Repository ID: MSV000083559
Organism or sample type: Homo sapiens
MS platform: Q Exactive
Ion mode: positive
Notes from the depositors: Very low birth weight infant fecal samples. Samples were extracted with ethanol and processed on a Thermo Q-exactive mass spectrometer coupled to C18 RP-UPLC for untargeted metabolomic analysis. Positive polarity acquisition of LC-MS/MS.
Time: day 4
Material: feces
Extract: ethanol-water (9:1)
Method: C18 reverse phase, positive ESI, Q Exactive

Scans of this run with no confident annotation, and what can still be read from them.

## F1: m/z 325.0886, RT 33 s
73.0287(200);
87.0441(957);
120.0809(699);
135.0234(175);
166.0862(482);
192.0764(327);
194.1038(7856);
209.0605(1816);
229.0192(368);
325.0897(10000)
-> Best ion formula, uncertain: C13H18NaO8+.

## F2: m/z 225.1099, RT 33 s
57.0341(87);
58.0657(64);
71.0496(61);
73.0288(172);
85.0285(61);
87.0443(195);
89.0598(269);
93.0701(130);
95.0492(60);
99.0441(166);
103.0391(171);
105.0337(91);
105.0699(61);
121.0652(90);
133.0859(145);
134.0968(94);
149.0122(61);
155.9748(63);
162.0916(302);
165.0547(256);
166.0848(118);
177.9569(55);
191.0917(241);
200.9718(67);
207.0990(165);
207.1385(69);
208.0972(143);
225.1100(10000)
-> Fragment formulas: 89.0598 C4H9O2+, 87.0443 C4H7O2+. Ion C10H18NaO4+, likely [M+Na]+ of C10H18O4; structure open. Confidence 0.72.

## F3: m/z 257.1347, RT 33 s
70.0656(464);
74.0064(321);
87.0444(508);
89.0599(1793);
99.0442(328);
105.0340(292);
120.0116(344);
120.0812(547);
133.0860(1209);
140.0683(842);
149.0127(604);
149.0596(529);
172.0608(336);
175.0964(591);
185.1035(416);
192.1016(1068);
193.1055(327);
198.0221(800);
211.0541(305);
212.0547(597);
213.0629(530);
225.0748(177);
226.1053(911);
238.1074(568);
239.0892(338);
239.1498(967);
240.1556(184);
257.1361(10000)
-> By mass alone: 89.0599 C4H9O2+, 87.0444 C4H7O2+. Often a marker: 89.0599 (polyethylene glycol unit); isomers are possible.

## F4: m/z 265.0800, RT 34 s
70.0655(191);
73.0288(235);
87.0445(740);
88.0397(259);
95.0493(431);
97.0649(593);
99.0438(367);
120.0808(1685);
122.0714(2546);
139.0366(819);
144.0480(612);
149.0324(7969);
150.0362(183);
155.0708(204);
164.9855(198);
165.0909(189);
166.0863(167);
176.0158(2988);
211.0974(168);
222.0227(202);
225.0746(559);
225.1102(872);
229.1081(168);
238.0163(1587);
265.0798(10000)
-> Tentatively Thymidine, Cc1cn(C2CC(O)C(CO)O2)c(=O)[nH]c1=O (C10H14N2O5, [M+Na]+). Likely class: Pyrimidine nucleosides. Confidence 0.69.
Possible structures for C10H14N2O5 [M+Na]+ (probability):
Thymidine, Cc1cn(C2CC(O)C(CO)O2)c(=O)[nH]c1=O, p=0.69
Cc1cn(C2OCC(O)C2CO)c(=O)nc1O, p=0.05
other, p=0.26

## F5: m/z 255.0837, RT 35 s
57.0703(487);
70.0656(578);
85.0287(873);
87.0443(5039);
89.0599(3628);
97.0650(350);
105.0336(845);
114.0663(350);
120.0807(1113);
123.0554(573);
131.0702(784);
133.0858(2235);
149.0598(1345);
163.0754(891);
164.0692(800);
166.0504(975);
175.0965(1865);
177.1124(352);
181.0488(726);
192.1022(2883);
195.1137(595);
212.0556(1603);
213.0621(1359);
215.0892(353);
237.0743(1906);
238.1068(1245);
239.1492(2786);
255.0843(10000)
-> Precursor loses H2O to 237.0743. By mass alone: 120.0807 C8H10N+, 89.0599 C4H9O2+, 87.0443 C4H7O2+, 85.0287 C4H5O2+, 57.0703 C4H9+. Often a marker: 120.0807 (phenylalanine immonium), 89.0599 (polyethylene glycol unit); isomers are possible.

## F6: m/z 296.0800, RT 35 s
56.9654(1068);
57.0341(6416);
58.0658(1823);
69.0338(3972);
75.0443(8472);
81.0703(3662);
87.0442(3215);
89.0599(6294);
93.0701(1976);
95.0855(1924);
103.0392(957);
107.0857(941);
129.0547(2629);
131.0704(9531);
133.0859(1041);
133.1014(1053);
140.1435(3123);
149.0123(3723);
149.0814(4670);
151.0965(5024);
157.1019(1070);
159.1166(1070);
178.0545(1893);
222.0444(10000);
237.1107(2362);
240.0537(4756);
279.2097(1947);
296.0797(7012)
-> Tentative formulas, best first: C10H18NO7S+ (score 0.56, explains 88%); C13H15ClN3O3+ (score 0.10, explains 87%). If right, neutral C10H17NO7S, [M+H]+. By mass alone: 140.1435 C9H18N+, 95.0855 C7H11+, 93.0701 C7H9+, 89.0599 C4H9O2+, 87.0442 C4H7O2+, 81.0703 C6H9+, 75.0443 C3H7O2+, 57.0341 C3H5O+. Often a marker: 89.0599 (polyethylene glycol unit); isomers are possible.

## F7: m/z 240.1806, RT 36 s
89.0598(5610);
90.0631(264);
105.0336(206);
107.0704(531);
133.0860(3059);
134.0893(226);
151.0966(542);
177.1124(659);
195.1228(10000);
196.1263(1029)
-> Fragments: 195.1228 C8H19O5+, 177.1124 C8H17O4+, 89.0598 C4H9O2+. Likely 3,6,9,12-Tetraoxatetradecan-1-ol, CCOCCOCCOCCOCCO (C10H22O5, [M+NH4]+). Likely class: Organooxygen compounds. Confidence 0.73.
Possible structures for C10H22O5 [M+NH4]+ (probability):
3,6,9,12-Tetraoxatetradecan-1-ol, CCOCCOCCOCCOCCO, p=0.73
other, p=0.27

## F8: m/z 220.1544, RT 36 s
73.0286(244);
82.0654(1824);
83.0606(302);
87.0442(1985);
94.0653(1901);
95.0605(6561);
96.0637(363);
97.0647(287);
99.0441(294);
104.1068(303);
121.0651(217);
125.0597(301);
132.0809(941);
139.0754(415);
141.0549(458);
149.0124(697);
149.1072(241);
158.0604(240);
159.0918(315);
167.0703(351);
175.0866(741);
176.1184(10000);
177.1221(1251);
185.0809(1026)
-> Best ion formula, uncertain: C10H22NO4+. A better scan would help confirm this.

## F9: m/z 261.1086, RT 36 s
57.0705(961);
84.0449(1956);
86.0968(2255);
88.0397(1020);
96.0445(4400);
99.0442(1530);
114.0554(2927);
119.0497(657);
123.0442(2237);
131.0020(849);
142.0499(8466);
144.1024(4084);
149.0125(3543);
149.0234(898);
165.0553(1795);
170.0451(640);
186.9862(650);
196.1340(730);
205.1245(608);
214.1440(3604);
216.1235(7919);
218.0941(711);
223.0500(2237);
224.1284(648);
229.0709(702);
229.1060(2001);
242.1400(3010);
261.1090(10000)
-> By mass alone: 142.0499 C6H8NO3+, 114.0554 C5H8NO2+, 88.0397 C3H6NO2+, 86.0968 C5H12N+, 84.0449 C4H6NO+, 57.0705 C4H9+. Often a marker: 86.0968 (leucine or isoleucine immonium), 84.0449 (glutamate or glutamine fragment); isomers are possible.

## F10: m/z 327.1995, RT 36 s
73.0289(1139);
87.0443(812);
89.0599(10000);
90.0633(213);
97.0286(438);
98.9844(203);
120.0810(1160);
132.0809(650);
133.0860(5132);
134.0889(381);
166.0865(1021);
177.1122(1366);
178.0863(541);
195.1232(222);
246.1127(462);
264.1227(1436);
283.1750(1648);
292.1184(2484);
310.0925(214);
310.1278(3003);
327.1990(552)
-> By mass alone: 120.0810 C8H10N+, 89.0599 C4H9O2+, 87.0443 C4H7O2+, 73.0289 C3H5O2+. Often a marker: 89.0599 (polyethylene glycol unit); isomers are possible.

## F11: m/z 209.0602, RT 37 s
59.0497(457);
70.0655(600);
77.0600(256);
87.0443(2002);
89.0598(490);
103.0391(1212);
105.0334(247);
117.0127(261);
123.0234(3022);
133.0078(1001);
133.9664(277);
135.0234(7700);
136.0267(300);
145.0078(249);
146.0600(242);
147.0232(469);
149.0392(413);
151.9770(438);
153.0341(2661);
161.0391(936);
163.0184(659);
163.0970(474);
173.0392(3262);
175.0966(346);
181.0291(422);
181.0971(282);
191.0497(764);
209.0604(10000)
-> Best ion formula, uncertain: C14H9O2+. May be an in-source fragment. Confidence 0.77.

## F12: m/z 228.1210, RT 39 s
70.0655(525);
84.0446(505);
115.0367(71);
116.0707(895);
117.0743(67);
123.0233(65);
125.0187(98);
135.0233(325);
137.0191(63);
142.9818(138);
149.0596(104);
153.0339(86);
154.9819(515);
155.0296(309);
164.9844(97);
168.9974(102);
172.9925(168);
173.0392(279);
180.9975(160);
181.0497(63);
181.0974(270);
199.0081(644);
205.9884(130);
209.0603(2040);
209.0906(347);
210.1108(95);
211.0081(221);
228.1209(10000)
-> Best ion formula, uncertain: C9H19NNaO4+.

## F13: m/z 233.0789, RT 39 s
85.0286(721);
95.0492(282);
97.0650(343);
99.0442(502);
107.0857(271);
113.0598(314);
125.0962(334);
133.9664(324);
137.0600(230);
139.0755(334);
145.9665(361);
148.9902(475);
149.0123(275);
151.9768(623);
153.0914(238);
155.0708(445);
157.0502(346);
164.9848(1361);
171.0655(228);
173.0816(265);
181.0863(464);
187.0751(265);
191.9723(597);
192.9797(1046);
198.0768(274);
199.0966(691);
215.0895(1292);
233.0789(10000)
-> Best ion formula, uncertain: C11H14NaO4+. This ion alone may not settle the call.

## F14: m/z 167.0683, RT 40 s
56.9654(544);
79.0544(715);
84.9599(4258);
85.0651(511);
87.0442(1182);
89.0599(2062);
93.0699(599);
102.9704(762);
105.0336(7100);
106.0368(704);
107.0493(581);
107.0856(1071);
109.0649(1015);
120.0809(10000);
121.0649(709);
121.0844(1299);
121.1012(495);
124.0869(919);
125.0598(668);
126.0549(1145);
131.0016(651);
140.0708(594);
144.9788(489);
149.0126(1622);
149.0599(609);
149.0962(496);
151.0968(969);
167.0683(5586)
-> By mass alone: 89.0599 C4H9O2+, 87.0442 C4H7O2+. Often a marker: 89.0599 (polyethylene glycol unit); isomers are possible.

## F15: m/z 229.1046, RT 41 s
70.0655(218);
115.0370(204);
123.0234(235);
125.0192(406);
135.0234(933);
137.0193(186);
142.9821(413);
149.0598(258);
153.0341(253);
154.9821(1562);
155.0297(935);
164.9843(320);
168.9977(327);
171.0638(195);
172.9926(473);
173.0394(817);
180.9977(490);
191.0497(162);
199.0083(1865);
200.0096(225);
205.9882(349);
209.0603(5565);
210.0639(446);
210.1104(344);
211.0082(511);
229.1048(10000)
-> Best ion formula, uncertain: C9H18NaO5+. A better scan would help confirm this.

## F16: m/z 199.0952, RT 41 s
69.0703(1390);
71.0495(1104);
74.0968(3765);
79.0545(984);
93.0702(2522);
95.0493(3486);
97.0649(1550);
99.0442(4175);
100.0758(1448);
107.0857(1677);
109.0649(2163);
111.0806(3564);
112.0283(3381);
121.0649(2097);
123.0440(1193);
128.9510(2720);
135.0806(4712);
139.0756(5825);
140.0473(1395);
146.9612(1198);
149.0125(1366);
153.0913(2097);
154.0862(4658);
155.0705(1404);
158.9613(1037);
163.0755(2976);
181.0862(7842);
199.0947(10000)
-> By mass alone: 107.0857 C8H11+, 93.0702 C7H9+, 79.0545 C6H7+, 69.0703 C5H9+.

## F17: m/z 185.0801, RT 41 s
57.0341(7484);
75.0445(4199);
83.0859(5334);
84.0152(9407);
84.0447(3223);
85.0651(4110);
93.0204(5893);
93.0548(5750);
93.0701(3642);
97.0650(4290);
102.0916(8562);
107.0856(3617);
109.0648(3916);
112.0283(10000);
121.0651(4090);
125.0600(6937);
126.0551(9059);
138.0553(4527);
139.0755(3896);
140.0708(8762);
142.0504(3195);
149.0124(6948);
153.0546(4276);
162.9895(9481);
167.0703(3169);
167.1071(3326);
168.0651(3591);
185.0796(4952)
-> Composition C9H13O4+; not identified further. A better scan would help confirm this.

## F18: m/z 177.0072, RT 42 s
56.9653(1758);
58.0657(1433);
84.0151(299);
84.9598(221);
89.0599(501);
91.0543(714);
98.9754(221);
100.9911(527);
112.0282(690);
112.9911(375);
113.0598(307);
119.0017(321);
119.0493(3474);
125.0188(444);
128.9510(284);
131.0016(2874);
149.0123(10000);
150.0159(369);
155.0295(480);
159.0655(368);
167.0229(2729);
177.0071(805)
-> Probably not a sample metabolite as such: calcium adduct ion, CaC4H9O5+. Confidence 0.87.

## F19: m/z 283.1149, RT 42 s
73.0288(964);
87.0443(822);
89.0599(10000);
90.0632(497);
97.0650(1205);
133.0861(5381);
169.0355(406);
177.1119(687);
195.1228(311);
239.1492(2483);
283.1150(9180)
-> Best ion formula, uncertain: C12H20NaO6+. Confidence 0.52.
